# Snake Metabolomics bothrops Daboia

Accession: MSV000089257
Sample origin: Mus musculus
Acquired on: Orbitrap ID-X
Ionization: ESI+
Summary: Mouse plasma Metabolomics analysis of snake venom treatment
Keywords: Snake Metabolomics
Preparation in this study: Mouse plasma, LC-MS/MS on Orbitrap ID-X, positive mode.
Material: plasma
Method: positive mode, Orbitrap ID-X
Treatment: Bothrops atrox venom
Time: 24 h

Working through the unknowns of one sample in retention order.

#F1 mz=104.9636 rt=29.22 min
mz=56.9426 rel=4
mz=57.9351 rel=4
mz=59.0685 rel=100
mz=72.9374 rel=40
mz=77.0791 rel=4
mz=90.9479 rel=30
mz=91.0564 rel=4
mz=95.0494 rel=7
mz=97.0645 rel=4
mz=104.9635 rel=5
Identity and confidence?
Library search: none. No confident formula. Precursor loses CH4O to 72.9374.

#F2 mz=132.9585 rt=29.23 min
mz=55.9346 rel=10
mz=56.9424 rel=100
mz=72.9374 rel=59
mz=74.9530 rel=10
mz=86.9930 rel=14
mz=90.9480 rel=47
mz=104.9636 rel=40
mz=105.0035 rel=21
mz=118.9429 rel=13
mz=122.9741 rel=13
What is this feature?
Likely inorganic or metal-containing ion. (p = 0.80)

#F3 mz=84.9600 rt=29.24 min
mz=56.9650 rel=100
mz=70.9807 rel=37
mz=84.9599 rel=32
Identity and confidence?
Likely calcium adduct ion: CaCHO2+. (p = 0.93)

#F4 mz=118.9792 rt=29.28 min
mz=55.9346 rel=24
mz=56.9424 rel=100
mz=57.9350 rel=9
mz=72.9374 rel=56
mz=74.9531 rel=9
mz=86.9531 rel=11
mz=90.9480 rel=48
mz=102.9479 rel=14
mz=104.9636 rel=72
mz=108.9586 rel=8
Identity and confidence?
Likely inorganic or metal-containing ion. (p = 0.80)

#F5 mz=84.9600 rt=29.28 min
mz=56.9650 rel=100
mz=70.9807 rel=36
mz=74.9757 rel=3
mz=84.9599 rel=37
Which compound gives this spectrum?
Likely inorganic or metal-containing ion. (p = 0.80)

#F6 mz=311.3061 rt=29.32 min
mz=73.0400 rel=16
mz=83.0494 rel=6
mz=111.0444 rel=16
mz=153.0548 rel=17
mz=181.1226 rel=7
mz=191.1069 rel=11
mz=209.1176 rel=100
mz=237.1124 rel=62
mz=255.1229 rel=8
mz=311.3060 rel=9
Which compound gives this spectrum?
Ion formula C19H39N2O+; adduct and structure open. A better scan would help confirm this. Much of the strong signal is not assigned to this ion.

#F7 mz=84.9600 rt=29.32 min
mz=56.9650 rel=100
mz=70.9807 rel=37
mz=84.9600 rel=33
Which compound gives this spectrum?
Likely calcium adduct ion: CaCHO2+. A better scan would help confirm this. (p = 0.92)

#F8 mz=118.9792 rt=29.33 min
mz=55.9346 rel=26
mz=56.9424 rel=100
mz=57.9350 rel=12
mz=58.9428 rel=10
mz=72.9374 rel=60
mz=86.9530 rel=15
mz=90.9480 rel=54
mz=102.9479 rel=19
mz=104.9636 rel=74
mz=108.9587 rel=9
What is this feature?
Likely inorganic or metal-containing ion. (p = 0.80)

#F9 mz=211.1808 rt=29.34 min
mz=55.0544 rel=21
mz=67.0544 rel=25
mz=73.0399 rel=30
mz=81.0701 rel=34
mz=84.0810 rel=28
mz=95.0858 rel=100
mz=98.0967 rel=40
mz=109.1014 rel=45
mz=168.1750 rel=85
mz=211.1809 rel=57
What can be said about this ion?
Ion C12H23N2O+, likely [M+H]+ of C12H22N2O; structure open. (p = 0.81)

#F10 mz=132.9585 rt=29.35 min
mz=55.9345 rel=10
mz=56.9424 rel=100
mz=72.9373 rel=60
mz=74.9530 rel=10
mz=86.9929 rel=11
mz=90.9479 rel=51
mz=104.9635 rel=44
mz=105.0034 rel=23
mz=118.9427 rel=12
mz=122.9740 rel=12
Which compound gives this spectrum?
Likely inorganic or metal-containing ion. (p = 0.80)

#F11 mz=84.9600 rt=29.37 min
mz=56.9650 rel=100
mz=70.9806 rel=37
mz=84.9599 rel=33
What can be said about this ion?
Likely calcium adduct ion: CaCHO2+. A better scan would help confirm this. (p = 0.92)

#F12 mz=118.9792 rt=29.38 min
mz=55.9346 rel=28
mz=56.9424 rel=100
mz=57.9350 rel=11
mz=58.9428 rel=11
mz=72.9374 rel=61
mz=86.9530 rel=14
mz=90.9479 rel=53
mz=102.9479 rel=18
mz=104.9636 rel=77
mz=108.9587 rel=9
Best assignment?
Likely inorganic or metal-containing ion. (p = 0.80)

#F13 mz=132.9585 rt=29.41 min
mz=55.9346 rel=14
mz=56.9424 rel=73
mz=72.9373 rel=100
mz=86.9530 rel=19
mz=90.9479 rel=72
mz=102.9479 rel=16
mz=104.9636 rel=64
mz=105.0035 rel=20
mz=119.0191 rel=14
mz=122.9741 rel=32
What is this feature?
Likely inorganic or metal-containing ion. (p = 0.80)

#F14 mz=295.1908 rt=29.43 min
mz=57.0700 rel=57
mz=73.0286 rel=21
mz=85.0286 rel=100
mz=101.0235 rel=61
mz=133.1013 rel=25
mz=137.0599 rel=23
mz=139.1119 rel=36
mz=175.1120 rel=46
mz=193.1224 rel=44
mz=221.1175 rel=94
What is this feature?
Peaks explained: 221.1175 C13H17O3+, 101.0235 C4H5O3+, 85.0286 C4H5O2+. Ion C17H27O4+, likely [M+H]+ of C17H26O4; structure open. (p = 0.87)

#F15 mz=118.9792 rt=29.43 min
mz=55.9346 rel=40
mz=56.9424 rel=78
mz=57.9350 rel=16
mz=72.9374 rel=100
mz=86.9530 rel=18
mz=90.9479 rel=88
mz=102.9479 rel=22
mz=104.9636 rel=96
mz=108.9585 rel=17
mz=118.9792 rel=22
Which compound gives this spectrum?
Likely inorganic or metal-containing ion. (p = 0.80)
